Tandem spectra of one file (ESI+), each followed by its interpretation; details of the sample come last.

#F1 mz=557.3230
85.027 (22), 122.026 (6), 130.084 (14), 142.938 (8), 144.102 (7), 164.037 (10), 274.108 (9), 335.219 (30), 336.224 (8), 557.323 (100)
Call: Small ions: 144.102 C7H14NO2+, 85.027 C4H5O2+. RT = 5.4 min

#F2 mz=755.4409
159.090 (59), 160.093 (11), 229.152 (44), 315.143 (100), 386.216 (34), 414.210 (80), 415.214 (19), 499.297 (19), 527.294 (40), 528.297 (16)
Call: Small ions: 159.090 C10H11N2+. Possible markers: 159.090 (tryptophan immonium). RT = 4.3 min

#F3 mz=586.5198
158.962 (4), 216.922 (5), 226.949 (5), 252.268 (7, C17H34N+), 253.271 (4), 264.268 (100, C18H34N+), 265.272 (24), 282.277 (17, C18H36NO+), 283.282 (4), 568.513 (4)
Call: Probably Cer 38:5;O2, C38H67NO3, as [M+H]+. This scan alone may not settle the call. RT = 10.1 min

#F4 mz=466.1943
285.121 (21, C16H17N2O3+ (loss of C9H11NO3)), 304.117 (28, C16H18NO5+ (loss of C9H10N2O)), 343.129 (15), 392.157 (24, C22H22N3O4+ (loss of C3H6O2)), 393.164 (23, C24H25O5+ (loss of CH3N3O)), 406.175 (59, C23H24N3O4+ (loss of C2H4O2)), 407.174 (16), 448.187 (17), 451.170 (22, C24H25N3O6+•), 466.191 (100, precursor)
Call: Ion C25H28N3O6+, likely [M+H]+ of C25H27N3O6; structure open. RT = 4.6 min.
Chance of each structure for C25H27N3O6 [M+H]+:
Uroerythrin, C=CC1=C(C)C(=O)N=C1C=c1[nH]c(=Cc2[nH]c(O)c(C)c2CCC(=O)O)c(CCC(=O)O)c1C: 0.34
C=CC1=C(C)C(=O)NC1=Cc1[nH]c(C=C2NC(=O)C(C)=C2CCC(=O)O)c(CCC(=O)O)c1C: 0.11
C=CC1=C(C)C(=Cc2[nH]c(C=C3NC(=O)C(C)=C3CCC(=O)O)c(CCC(=O)O)c2C)NC1=O: 0.10
C=CC1=C(C)C(C=c2[nH]c(=Cc3[nH]c(O)c(C)c3CCC(=O)O)c(CCC(=O)O)c2C)=NC1=O: 0.07
C=Cc1c(C=c2[nH]c(=CC3=NC(=O)C(C)=C3CCC(=O)O)c(CCC(=O)O)c2C)[nH]c(O)c1C: 0.05
other: 0.33

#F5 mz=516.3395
86.096 (6, C5H12N+), 176.989 (13), 209.080 (5), 395.348 (22, C23H48NaO3+ (loss of C2H4NO3P)), 396.348 (6), 457.298 (30), 473.298 (22, C23H47NaO6P+ (loss of C2H5N)), 474.299 (5), 475.313 (100), 476.318 (21)
Call: Ion formula probably C25H52NNaO6P+. RT = 7.9 min

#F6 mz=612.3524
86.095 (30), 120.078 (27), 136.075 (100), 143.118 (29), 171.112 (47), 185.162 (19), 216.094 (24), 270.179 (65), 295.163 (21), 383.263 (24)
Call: Small ions: 143.118 C7H15N2O+, 86.095 C5H12N+. Possible markers: 86.095 (leucine or isoleucine immonium). RT = 4.7 min

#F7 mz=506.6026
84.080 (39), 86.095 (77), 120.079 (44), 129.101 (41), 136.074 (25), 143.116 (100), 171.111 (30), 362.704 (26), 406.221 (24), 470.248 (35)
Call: Small ions: 86.095 C5H12N+, 84.080 C5H10N+. Possible markers: 86.095 (leucine or isoleucine immonium), 84.080 (lysine or pipecolate immonium). RT = 4.3 min

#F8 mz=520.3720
155.008 (8), 348.361 (100, C24H46N+ (loss of C3H9O6P)), 349.367 (30), 366.371 (39, C24H48NO+ (loss of C3H7O5P)), 367.375 (10), 446.337 (7, C24H49NO4P+ (loss of C3H6O2)), 447.339 (5), 475.315 (15, C25H48O6P+ (loss of C2H7N)), 502.364 (14, C27H53NO5P+ (loss of H2O)), 520.374 (20, precursor)
Call: Probably LPE O-22:2, C27H54NO6P, as [M+H]+. RT = 7.9 min

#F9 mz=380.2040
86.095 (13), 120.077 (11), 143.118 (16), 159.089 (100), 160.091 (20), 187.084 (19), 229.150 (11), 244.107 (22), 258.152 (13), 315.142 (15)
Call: Small ions: 143.118 C7H15N2O+, 86.095 C5H12N+. RT = 4.3 min

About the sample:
Organism or sample type: Mus musculus
MS platform: maXis
Health: unhealthy (Salmonella infected)
Time: day 15
Method: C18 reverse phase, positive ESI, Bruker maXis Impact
Sex: female
Extract: 50% methanol
Material: feces
Treatment: Salmonella infection
Data set: SEED - Mouse Fecal Samples
